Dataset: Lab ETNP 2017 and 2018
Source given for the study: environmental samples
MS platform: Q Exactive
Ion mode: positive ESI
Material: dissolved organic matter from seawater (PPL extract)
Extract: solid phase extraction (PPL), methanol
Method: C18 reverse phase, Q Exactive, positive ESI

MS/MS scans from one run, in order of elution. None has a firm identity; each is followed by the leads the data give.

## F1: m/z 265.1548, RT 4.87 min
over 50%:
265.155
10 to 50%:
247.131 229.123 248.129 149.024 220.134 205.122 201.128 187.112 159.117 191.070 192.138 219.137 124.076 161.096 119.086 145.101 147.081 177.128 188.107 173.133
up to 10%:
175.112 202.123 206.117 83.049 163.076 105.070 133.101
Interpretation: Composition C14H21N2O3+; not identified further. This scan alone may not settle the call.

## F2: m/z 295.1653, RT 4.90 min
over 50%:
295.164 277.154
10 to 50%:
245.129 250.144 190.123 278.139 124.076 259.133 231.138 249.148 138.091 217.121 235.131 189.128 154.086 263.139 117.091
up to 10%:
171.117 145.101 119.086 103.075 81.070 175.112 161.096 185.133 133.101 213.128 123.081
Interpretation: Fragment formulas: 278.139 C15H20NO4+, 250.144 C14H20NO3+, 245.129 C14H17N2O2+, 190.123 C12H16NO+. Tentative composition C15H23N2O4+.

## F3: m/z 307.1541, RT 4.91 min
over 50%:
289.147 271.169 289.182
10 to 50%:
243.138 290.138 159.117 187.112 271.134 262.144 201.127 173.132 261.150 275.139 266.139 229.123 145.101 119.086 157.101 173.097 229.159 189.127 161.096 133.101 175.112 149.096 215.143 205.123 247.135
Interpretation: Precursor loses 2 H2O to 271.134, CH2O2 to 261.150, CH2O2 + H2O to 243.138, C6H10O5 to 145.101. Small ions: 173.132 C13H17+, 159.117 C12H15+, 157.101 C12H13+, 149.096 C10H13O+, 145.101 C11H13+, 133.101 C10H13+, 119.086 C9H11+.

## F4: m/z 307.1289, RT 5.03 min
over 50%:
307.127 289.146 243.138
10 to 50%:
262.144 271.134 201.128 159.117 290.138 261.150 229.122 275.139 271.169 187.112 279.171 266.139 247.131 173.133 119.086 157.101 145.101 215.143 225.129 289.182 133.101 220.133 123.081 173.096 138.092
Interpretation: Small ions: 159.117 C12H15+, 157.101 C12H13+, 145.101 C11H13+, 138.092 C8H12NO+, 133.101 C10H13+, 123.081 C8H11O+, 119.086 C9H11+.

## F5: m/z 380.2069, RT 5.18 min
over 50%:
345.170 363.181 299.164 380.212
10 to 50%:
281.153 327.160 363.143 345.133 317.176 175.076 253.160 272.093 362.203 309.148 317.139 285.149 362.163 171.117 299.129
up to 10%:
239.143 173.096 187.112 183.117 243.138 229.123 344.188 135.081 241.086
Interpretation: Formula candidates: C20H30NO6+, score 0.88. The first would be C20H26O6 as [M+NH4]+. Precursor loses NH3 to 363.181, H2O + NH3 to 345.170. Small ions: 171.117 C13H15+, 135.081 C9H11O+.

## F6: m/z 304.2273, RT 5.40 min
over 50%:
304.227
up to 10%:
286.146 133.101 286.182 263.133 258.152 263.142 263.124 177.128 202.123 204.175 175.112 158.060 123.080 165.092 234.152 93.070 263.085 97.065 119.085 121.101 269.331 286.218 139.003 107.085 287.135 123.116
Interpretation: Composition C19H30NO2+; not identified further.

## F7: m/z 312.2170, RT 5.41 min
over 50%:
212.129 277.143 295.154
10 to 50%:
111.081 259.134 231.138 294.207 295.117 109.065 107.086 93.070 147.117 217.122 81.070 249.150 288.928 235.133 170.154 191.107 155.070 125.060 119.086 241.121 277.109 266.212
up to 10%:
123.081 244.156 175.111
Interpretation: Fragment formulas: 294.207 C17H28NO3+, 231.138 C15H19O2+, 212.129 C11H18NO3+, 111.081 C7H11O+, 109.065 C7H9O+, 107.086 C8H11+. Likely formula C17H29NO4 ([M+H]+, ion C17H30NO4+).

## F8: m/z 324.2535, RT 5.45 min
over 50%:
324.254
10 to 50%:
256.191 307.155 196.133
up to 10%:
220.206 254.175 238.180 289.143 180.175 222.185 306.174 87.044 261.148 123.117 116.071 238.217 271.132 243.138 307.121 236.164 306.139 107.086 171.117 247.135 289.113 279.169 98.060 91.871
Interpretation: Assigned ions: 256.191 C14H26NO3+, 254.175 C14H24NO3+, 238.180 C14H24NO2+, 220.206 C15H26N+, 196.133 C11H18NO2+, 180.175 C12H22N+. Tentative composition C19H34NO3+.
